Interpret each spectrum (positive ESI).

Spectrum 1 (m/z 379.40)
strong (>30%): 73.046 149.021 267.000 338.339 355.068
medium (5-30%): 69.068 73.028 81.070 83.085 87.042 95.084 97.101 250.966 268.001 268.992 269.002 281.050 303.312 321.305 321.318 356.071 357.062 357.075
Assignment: By mass alone: 97.101 C7H13+, 81.070 C6H9+, 73.028 C3H5O2+. Observed at 17.7 min.

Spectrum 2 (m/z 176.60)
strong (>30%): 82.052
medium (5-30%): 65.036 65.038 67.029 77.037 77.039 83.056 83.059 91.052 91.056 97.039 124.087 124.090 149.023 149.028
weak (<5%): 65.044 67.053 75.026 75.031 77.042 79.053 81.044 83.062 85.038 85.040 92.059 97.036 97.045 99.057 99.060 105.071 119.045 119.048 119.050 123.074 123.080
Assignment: No annotation. Observed at 17.8 min.

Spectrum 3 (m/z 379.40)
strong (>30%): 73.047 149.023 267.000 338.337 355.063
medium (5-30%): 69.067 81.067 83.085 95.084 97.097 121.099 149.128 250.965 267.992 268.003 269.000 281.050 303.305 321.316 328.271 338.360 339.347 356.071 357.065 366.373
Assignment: By mass alone: 83.085 C6H11+. Observed at 17.8 min.

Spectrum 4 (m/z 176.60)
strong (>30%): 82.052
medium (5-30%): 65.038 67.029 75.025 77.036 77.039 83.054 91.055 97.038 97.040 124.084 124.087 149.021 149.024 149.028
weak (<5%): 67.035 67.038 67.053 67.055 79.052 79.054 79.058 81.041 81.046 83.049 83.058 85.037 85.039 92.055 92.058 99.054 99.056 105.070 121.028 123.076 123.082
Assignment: Unknown. Observed at 17.8 min.

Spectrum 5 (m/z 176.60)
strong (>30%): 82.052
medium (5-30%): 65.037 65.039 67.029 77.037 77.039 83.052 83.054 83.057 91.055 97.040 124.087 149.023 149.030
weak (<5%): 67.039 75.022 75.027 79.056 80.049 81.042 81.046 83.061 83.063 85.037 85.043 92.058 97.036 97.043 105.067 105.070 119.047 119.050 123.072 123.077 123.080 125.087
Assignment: No confident match or formula. Observed at 17.8 min.

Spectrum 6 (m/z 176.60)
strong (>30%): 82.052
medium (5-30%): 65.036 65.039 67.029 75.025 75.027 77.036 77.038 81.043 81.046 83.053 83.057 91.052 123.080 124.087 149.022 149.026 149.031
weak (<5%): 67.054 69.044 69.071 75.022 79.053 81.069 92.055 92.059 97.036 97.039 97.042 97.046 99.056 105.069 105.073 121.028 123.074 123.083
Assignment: Unassigned. Observed at 17.9 min.

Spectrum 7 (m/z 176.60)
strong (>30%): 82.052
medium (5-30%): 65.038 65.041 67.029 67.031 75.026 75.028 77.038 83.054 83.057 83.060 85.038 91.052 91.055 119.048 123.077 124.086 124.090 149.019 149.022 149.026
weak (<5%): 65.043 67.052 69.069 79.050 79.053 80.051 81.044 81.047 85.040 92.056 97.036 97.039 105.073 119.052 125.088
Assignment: No confident match or formula. Observed at 17.9 min.

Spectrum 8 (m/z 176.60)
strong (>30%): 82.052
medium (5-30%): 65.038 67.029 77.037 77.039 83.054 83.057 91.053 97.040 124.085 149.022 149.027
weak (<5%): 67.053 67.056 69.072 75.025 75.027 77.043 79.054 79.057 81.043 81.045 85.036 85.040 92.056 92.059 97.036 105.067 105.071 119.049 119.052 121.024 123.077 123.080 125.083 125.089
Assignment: No annotation. Observed at 17.9 min.

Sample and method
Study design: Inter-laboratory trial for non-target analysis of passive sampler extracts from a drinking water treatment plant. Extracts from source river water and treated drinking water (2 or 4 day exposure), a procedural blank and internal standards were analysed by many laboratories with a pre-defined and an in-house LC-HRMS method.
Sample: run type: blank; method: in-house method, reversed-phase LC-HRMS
